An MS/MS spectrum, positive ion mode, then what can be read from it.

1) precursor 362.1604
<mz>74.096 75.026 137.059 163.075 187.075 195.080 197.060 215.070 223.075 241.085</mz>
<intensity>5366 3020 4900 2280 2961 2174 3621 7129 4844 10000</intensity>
<assignment>"C4H12N+" "" "C8H9O2+" "C10H11O2+" "C12H11O2+" "C14H11O+" "C13H9O2+" "C13H11O3+" "" "C15H13O3+"</assignment>
-> Best ion formula, uncertain: C19H24NO6+. Eluted at 611 s.

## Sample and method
Listed for the study as a whole: Bacteria, Fungi
Mass spectrometer: Q Exactive Plus
Study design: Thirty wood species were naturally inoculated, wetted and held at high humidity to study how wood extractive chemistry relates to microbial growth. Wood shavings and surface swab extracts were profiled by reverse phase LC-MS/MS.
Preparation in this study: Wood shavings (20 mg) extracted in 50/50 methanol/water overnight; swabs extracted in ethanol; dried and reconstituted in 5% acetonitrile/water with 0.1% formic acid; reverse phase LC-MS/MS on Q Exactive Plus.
Material: wood shavings extract
Extract: 50% methanol soak
Method: reverse phase LC-MS/MS, Q Exactive Plus
Project: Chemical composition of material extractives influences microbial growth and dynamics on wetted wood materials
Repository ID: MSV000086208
